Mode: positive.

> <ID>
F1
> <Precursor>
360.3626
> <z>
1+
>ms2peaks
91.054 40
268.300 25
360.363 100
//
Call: [M]+ of C25H46N: Cetalkonium, CCCCCCCCCCCCCCCC[N+](C)(C)Cc1ccccc1, or an isomer much like it. It comes off at 11.2 min.
Peak formulas, by exact mass: 91.054 C7H7+; 268.300 C18H38N+ loss of C7H8; 360.363 C25H46N+ precursor
Chance of each structure for C25H46N [M]+: 0.97 Cetalkonium, CCCCCCCCCCCCCCCC[N+](C)(C)Cc1ccccc1; 0.03 none of these

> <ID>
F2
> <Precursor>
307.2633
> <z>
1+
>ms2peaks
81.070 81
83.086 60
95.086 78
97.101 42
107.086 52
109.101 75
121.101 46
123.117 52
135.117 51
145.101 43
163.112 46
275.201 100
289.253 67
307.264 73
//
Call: Composition C20H35O2+; not identified further. It comes off at 11.0 min.
Peak formulas, by exact mass: 81.070 C6H9+; 83.086 C6H11+; 95.086 C7H11+; 97.101 C7H13+; 107.086 C8H11+; 109.101 C8H13+ loss of C12H22O2; 121.101 C9H13+ loss of C11H22O2; 123.117 C9H15+ loss of C11H20O2; 135.117 C10H15+ loss of C10H20O2; 145.101 C11H13+ loss of C9H22O2; 163.112 C11H15O+ loss of C9H20O; 289.253 C20H33O+ loss of H2O; 307.264 C20H35O2+ precursor

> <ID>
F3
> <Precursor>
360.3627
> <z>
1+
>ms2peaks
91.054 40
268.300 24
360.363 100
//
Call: [M]+ of C25H46N: Cetalkonium, CCCCCCCCCCCCCCCC[N+](C)(C)Cc1ccccc1, or an isomer much like it. It comes off at 13.1 min.
Peak formulas, by exact mass: 91.054 C7H7+; 268.300 C18H38N+ loss of C7H8; 360.363 C25H46N+ precursor
Chance of each structure for C25H46N [M]+: 0.97 Cetalkonium, CCCCCCCCCCCCCCCC[N+](C)(C)Cc1ccccc1; 0.03 none of these

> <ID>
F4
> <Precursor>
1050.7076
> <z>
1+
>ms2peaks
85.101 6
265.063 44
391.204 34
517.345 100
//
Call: Ion formula probably C62H102NO8P2+. Another ion of the same compound would help confirm this. It comes off at 12.9 min.
Peak formulas, by exact mass: 85.101 C6H13+; 265.063 C13H14O4P+; 391.204 C22H32O4P+; 517.345 C31H50O4P+

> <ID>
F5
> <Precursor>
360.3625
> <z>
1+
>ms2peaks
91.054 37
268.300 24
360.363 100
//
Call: [M]+ of C25H46N: Cetalkonium, CCCCCCCCCCCCCCCC[N+](C)(C)Cc1ccccc1, or an isomer much like it. It comes off at 12.0 min.
Peak formulas, by exact mass: 91.054 C7H7+; 268.300 C18H38N+ loss of C7H8; 360.363 C25H46N+ precursor
Chance of each structure for C25H46N [M]+: 0.97 Cetalkonium, CCCCCCCCCCCCCCCC[N+](C)(C)Cc1ccccc1; 0.03 none of these

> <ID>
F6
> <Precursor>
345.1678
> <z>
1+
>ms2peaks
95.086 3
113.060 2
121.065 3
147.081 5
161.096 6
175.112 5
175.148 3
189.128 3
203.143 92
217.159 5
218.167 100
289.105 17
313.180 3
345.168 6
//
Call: Ion C18H26NaO5+, likely [M+Na]+ of C18H26O5; structure open. A better scan would help confirm this. It comes off at 10.3 min.
Peak formulas, by exact mass: 147.081 C10H11O+ loss of C8H15NaO4; 161.096 C11H13O+ loss of C7H13NaO4; 175.112 C12H15O+ loss of C6H11NaO4; 203.143 C14H19O+ loss of C4H7NaO4; 217.159 C15H21O+ loss of C3H5NaO4; 218.167 C15H22O+•; 289.105 C14H18NaO5+ loss of C4H8; 345.168 C18H26NaO5+ precursor

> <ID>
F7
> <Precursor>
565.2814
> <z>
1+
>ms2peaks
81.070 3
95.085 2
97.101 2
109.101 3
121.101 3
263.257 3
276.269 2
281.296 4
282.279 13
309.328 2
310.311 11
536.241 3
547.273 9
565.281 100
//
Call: Composition C34H37N4O4+; not identified further. A better scan would help confirm this. It comes off at 11.7 min.

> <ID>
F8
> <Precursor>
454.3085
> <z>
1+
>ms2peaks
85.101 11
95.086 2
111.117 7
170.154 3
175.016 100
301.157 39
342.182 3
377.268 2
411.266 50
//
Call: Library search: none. Formula candidates: C25H45NO4P+ 0.26. Small ions: 111.117 C8H15+, 85.101 C6H13+. It comes off at 11.3 min.

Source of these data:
Source given for the study: environmental samples
Instrument: Q Exactive
Run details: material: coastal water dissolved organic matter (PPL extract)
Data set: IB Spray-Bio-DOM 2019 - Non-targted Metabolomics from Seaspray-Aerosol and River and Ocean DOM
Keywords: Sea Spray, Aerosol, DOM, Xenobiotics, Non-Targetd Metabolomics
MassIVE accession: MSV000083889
